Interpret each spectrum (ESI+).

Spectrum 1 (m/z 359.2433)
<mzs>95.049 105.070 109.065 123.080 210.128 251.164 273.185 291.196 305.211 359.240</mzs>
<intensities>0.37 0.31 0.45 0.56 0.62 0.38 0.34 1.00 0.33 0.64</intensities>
Losses from the precursor: 3 H2O to 305.211. Fragments with one fitting formula: 109.065 C7H9O+, 105.070 C8H9+, 95.049 C6H7O+. It comes off at 7.6 min.

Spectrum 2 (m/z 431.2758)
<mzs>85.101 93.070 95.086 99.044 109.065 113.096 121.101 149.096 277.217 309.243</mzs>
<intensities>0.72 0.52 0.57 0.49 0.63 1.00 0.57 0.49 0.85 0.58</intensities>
Ranked ion formulas (unconfirmed): C21H39N2O7+ 0.68. Under C21H39N2O7+: main product ions: 309.243 C19H33O3+, 277.217 C18H29O2+, 149.096 C10H13O+, 113.096 C7H13O+, 109.065 C7H9O+, 99.044 C5H7O2+, 95.086 C7H11+, 93.070 C7H9+, 85.101 C6H13+. It comes off at 9.3 min.

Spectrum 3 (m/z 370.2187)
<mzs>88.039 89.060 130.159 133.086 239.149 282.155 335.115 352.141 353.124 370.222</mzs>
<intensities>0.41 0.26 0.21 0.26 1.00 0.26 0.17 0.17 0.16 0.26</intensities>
Fragments with one fitting formula: 130.159 C8H20N+, 89.060 C4H9O2+, 88.039 C3H6NO2+. It comes off at 3.2 min.

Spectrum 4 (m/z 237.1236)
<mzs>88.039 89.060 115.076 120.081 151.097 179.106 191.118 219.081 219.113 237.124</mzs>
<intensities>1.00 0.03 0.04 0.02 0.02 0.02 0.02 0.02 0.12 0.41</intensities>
C12H17N2O3+; most likely C12H16N2O3 as [M+H]+. No structure assigned. A better scan would help confirm this. Confidence 0.82. It comes off at 2.0 min.
Fragment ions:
- 88.039 C3H6NO2+
- 219.113 C12H15N2O2+
- 237.124 precursor

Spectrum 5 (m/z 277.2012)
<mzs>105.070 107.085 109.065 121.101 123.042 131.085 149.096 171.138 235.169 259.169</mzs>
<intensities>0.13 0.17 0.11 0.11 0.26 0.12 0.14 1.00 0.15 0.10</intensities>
Tentative composition C14H29O5+. Confidence 0.60. It comes off at 9.1 min.
Fragment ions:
- 105.070 C8H9+
- 107.085 C8H11+
- 109.065 C7H9O+
- 131.085 C10H11+
- 149.096 C10H13O+
- 171.138 C10H19O2+
Chance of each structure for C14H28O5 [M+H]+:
- 2-[2-(2-hydroxyethoxy)ethoxy]ethyl octanoate, CCCCCCCC(=O)OCCOCCOCCO: 8%
- 2-[2-(2-hydroxyethoxy)ethoxy]ethyl 2-ethylhexanoate, CCCCC(CC)C(=O)OCCOCCOCCO: 7%
- not listed: 85%

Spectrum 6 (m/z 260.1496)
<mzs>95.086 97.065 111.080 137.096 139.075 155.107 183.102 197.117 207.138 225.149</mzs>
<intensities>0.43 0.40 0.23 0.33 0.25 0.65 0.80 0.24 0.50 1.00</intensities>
C12H22NO5+; most likely C12H18O5 as [M+NH4]+. No structure assigned. Confidence 0.95. It comes off at 6.1 min.
Fragment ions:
- 95.086 C7H11+
- 97.065 C6H9O+
- 111.080 C7H11O+
- 137.096 C9H13O+
- 139.075 C8H11O2+
- 155.107 C9H15O2+
- 183.102 C10H15O3+
- 197.117 C11H17O3+

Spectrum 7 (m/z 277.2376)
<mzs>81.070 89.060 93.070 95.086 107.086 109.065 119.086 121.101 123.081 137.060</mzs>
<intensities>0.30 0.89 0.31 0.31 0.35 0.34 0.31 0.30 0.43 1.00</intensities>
C15H33O4+; most likely C15H32O4 as [M+H]+. No structure assigned. Confidence 0.95. It comes off at 10.0 min.
Fragment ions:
- 81.070 C6H9+
- 93.070 C7H9+
- 95.086 C7H11+
- 107.086 C8H11+
- 109.065 C7H9O+
- 119.086 C9H11+
Chance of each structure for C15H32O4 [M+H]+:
- 2-[2-(2-nonoxyethoxy)ethoxy]ethanol, CCCCCCCCCOCCOCCOCCO: 44%
- not listed: 56%

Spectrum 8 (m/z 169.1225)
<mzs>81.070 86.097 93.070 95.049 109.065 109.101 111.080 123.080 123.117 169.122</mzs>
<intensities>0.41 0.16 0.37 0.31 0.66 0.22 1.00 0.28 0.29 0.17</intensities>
Losses from the precursor: CH2O2 to 123.117, C2H4O2 to 109.101. Fragments with one fitting formula: 123.117 C9H15+, 111.080 C7H11O+, 109.101 C8H13+, 109.065 C7H9O+, 95.049 C6H7O+, 93.070 C7H9+, 81.070 C6H9+. It comes off at 6.4 min.

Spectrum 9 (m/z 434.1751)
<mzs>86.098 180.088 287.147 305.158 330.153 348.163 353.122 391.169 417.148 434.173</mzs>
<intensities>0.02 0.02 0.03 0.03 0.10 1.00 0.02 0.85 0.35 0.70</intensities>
Losses from the precursor: NH3 to 417.148, HNCO to 391.169. It comes off at 3.8 min.

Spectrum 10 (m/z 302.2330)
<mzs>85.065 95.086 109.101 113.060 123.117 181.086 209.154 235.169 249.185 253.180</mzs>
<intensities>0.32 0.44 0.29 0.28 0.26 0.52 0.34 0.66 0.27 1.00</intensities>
Tentative composition C16H32NO4+. Confidence 0.83. It comes off at 9.7 min.
Fragment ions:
- 85.065 C5H9O+
- 95.086 C7H11+
- 109.101 C8H13+
- 113.060 C6H9O2+
- 123.117 C9H15+
- 209.154 C13H21O2+
- 235.169 C15H23O2+
- 249.185 C16H25O2+
- 253.180 C15H25O3+

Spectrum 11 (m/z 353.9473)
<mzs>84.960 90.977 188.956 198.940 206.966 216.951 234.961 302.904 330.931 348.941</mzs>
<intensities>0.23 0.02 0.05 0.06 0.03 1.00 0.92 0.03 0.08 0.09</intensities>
Reads as inorganic or metal-containing ion. Confidence 0.80. It comes off at 0.6 min.

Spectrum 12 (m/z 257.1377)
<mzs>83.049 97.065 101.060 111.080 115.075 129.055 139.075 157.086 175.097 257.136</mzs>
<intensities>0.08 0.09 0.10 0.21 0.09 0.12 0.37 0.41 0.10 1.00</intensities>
Losses from the precursor: C6H10O4 to 111.080. Fragments with one fitting formula: 157.086 C8H13O3+, 139.075 C8H11O2+, 129.055 C6H9O3+, 115.075 C6H11O2+, 111.080 C7H11O+, 101.060 C5H9O2+, 97.065 C6H9O+, 83.049 C5H7O+. It comes off at 5.1 min.

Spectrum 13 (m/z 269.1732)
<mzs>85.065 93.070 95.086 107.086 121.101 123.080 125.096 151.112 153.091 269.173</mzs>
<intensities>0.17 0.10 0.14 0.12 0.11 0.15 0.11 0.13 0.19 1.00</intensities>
Fragments with one fitting formula: 153.091 C9H13O2+, 151.112 C10H15O+, 125.096 C8H13O+, 107.086 C8H11+, 95.086 C7H11+, 93.070 C7H9+, 85.065 C5H9O+. It comes off at 9.2 min.

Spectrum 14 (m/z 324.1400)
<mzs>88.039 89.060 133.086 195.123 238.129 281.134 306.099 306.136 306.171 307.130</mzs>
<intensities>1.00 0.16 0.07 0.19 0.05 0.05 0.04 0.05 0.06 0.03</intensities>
Fragments with one fitting formula: 89.060 C4H9O2+, 88.039 C3H6NO2+. It comes off at 3.1 min.

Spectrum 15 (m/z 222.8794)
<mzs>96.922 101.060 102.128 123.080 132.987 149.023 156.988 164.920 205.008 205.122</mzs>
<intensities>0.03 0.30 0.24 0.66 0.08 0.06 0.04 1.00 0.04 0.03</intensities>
Unknown. It comes off at 0.6 min.

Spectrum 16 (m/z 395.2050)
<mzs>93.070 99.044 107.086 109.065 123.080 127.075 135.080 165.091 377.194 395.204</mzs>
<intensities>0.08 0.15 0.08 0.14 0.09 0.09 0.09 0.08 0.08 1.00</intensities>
Losses from the precursor: H2O to 377.194. Fragments with one fitting formula: 165.091 C10H13O2+, 127.075 C7H11O2+, 109.065 C7H9O+, 107.086 C8H11+, 99.044 C5H7O2+, 93.070 C7H9+. Ranked ion formulas (unconfirmed): C19H32NaO7+ 0.31. It comes off at 6.1 min.

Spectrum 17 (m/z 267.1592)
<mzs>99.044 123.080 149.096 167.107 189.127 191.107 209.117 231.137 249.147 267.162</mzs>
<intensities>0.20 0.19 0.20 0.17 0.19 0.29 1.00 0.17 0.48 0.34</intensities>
C15H23O4+; most likely C15H22O4 as [M+H]+. No structure assigned. Confidence 0.81. It comes off at 3.1 min.
Fragment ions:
- 99.044 C5H7O2+
- 149.096 C10H13O+
- 167.107 C10H15O2+
- 189.127 C13H17O+
- 191.107 C12H15O2+
- 209.117 C12H17O3+
- 267.162 precursor

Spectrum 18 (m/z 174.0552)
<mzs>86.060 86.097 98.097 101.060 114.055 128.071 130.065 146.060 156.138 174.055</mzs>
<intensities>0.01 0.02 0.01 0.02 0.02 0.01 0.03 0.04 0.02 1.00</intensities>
C10H8NO2+; most likely C10H7NO2 as [M+H]+. No structure assigned. It comes off at 1.0 min.

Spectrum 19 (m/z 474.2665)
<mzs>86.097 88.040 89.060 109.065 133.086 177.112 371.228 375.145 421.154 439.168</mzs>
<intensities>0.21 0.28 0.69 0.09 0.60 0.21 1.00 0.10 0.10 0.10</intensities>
Fragments with one fitting formula: 109.065 C7H9O+, 89.060 C4H9O2+, 88.040 C3H6NO2+, 86.097 C5H12N+. It comes off at 4.1 min.

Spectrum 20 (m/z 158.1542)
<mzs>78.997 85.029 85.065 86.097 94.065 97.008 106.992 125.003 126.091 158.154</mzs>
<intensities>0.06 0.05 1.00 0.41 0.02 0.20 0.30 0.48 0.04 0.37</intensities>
Tentative composition C9H20NO+. The call may need more than this one scan. Confidence 0.77. It comes off at 1.0 min.
Fragment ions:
- 85.065 C5H9O+
- 86.097 C5H12N+
- 158.154 precursor
Chance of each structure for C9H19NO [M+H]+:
- 5-(diethylamino)pentan-2-one, CCN(CC)CCCC(C)=O: 17%
- not listed: 83%

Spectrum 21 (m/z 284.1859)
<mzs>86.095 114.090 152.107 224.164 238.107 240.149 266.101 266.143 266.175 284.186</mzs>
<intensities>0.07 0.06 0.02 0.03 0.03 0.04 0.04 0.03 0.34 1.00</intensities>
Tentative composition C15H26NO4+. Confidence 0.90. It comes off at 2.7 min.
Fragment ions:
- 152.107 C9H14NO+
- 224.164 C13H22NO2+
- 266.175 C15H24NO3+
- 284.186 precursor

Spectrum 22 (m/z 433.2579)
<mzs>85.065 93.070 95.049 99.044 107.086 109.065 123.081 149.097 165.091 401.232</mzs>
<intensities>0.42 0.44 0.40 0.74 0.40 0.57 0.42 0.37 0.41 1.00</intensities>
Losses from the precursor: CH4O to 401.232. Fragments with one fitting formula: 165.091 C10H13O2+, 149.097 C10H13O+, 109.065 C7H9O+, 107.086 C8H11+, 99.044 C5H7O2+, 95.049 C6H7O+, 93.070 C7H9+, 85.065 C5H9O+. Ranked ion formulas (unconfirmed): C25H37O6+ 0.42. It comes off at 7.6 min.

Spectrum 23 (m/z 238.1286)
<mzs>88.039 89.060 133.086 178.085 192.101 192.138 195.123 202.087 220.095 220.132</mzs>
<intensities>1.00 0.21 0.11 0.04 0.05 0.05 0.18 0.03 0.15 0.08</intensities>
[M+H]+ of C9H19NO6, probably 2-[2-[2-(2-hydroxyethoxy)ethoxy]ethoxy]ethyl carbamate, NC(=O)OCCOCCOCCOCCO. Likely class: Carboxylic acids and derivatives. Confidence 0.72. It comes off at 2.7 min.
Fragment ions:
- 88.039 C3H6NO2+
- 89.060 C4H9O2+ from *CCOCCO
- 195.123 C8H19O5+
Chance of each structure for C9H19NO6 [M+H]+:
- 2-[2-[2-(2-hydroxyethoxy)ethoxy]ethoxy]ethyl carbamate, NC(=O)OCCOCCOCCOCCO: 72%
- not listed: 28%

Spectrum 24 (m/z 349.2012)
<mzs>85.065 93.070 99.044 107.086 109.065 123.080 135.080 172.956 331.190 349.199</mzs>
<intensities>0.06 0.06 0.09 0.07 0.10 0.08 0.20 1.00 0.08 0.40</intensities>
C20H29O5+; most likely C20H28O5 as [M+H]+. No structure assigned. Some main peaks are unassigned, so the spectrum may be mixed. It comes off at 8.7 min.

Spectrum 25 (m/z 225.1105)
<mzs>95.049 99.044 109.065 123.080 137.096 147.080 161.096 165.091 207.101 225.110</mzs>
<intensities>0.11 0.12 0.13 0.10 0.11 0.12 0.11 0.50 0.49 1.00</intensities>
Tentative composition C10H18NaO4+. A better scan would help confirm this. Confidence 0.67. It comes off at 3.5 min.
Fragment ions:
- 95.049 C6H7O+
- 99.044 C5H7O2+
- 109.065 C7H9O+
- 137.096 C9H13O+
- 147.080 C10H11O+
- 165.091 C10H13O2+
- 225.110 precursor

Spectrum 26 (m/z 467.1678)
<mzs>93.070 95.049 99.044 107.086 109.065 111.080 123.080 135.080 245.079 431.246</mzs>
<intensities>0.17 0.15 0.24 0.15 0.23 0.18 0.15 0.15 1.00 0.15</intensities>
Fragments with one fitting formula: 111.080 C7H11O+, 109.065 C7H9O+, 107.086 C8H11+, 99.044 C5H7O2+, 95.049 C6H7O+, 93.070 C7H9+. Ranked ion formulas (unconfirmed): C19H32O11P+ 0.31; C24H28NaO8+ 0.08. It comes off at 9.0 min.

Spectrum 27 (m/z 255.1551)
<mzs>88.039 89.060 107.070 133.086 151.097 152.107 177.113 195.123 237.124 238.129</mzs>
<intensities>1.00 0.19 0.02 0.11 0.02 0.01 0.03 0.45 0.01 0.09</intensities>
[M+NH4]+ of C9H19NO6; best candidate, uncertain: 2-[2-[2-(2-hydroxyethoxy)ethoxy]ethoxy]ethyl carbamate, NC(=O)OCCOCCOCCOCCO. Confidence 0.59. It comes off at 2.3 min.
Fragment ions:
- 88.039 C3H6NO2+
- 89.060 C4H9O2+
- 195.123 C8H19O5+
- 238.129 C9H20NO6+
Chance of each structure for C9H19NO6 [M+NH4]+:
- 2-[2-[2-(2-hydroxyethoxy)ethoxy]ethoxy]ethyl carbamate, NC(=O)OCCOCCOCCOCCO: 59%
- not listed: 41%

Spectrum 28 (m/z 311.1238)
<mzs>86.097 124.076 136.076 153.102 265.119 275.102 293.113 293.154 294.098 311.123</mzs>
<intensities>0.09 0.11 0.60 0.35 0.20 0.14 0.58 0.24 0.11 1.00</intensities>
C14H19N2O6+; most likely C14H18N2O6 as [M+H]+. No structure assigned. Confidence 0.74. It comes off at 1.9 min.
Fragment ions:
- 86.097 C5H12N+
- 124.076 C7H10NO+
- 136.076 C8H10NO+
- 153.102 C8H13N2O+
- 265.119 C13H17N2O4+
- 275.102 C14H15N2O4+
- 293.113 C14H17N2O5+
- 294.098 C14H16NO6+
- 311.123 precursor

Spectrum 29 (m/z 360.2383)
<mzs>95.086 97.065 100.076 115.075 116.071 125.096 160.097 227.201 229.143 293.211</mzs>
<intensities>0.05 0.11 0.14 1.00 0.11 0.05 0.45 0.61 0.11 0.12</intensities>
Tentative composition C18H34NO6+. This ion alone may not settle the call. Confidence 0.81. It comes off at 10.0 min.
Fragment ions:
- 95.086 C7H11+
- 97.065 C6H9O+
- 100.076 C5H10NO+
- 115.075 C6H11O2+
- 116.071 C5H10NO2+
- 125.096 C8H13O+
- 160.097 C7H14NO3+
- 227.201 C14H27O2+
- 229.143 C12H21O4+

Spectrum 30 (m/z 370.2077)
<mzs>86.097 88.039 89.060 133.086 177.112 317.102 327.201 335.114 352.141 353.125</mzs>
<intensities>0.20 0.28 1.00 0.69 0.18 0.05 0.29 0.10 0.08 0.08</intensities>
C15H32NO9+; most likely C15H31NO9 as [M+H]+. No structure assigned. Confidence 0.83. It comes off at 3.6 min.
Fragment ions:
- 86.097 C5H12N+
- 88.039 C3H6NO2+
- 89.060 C4H9O2+
- 177.112 C8H17O4+
- 327.201 C14H31O8+
Chance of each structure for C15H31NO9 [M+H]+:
- NC(=O)OCCOCCOCCOCCOCCOCCOCCO (in silico): 17%
- O=C(O)NCCOCCOCCOCCOCCOCCOCCO: 3%
- not listed: 80%

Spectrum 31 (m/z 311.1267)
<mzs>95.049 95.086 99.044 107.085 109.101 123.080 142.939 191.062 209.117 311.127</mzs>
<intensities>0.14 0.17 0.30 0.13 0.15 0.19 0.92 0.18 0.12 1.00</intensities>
Fragments with one fitting formula: 109.101 C8H13+, 107.085 C8H11+, 99.044 C5H7O2+, 95.086 C7H11+, 95.049 C6H7O+. It comes off at 9.7 min.

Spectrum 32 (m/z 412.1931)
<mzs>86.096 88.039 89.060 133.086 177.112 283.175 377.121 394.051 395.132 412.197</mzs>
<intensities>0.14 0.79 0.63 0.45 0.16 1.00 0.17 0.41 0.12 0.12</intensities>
Fragments with one fitting formula: 89.060 C4H9O2+, 88.039 C3H6NO2+, 86.096 C5H12N+. Ranked ion formulas (unconfirmed): C15H30N3O10+ 0.37. It comes off at 3.8 min.

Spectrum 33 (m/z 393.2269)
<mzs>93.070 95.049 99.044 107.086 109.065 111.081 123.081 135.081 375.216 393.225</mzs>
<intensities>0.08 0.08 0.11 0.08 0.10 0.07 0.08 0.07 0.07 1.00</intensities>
C20H34NaO6+; most likely C20H34O6 as [M+Na]+. No structure assigned. Confidence 0.75. It comes off at 7.5 min.
Fragment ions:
- 93.070 C7H9+
- 95.049 C6H7O+
- 99.044 C5H7O2+
- 107.086 C8H11+
- 109.065 C7H9O+
- 111.081 C7H11O+
- 393.225 precursor

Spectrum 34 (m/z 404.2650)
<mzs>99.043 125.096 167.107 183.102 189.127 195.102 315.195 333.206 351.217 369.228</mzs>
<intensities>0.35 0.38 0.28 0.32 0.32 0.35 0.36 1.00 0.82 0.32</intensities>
Tentative composition C20H38NO7+. Confidence 0.63. It comes off at 5.2 min.
Fragment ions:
- 125.096 C8H13O+
- 167.107 C10H15O2+
- 183.102 C10H15O3+
- 189.127 C13H17O+
- 195.102 C11H15O3+
- 315.195 C20H27O3+
- 333.206 C20H29O4+
- 351.217 C20H31O5+
- 369.228 C20H33O6+

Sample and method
Source given for the study: environmental samples
MS platform: Q Exactive
Preparation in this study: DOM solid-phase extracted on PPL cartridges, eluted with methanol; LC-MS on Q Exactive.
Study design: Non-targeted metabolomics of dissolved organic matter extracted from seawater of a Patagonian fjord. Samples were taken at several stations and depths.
Run details: material: seawater dissolved organic matter (PPL extract); setting: water depth 12 m; extract: PPL solid-phase extraction, methanol
Data set: DOM - Patagonia Fjord
Tags: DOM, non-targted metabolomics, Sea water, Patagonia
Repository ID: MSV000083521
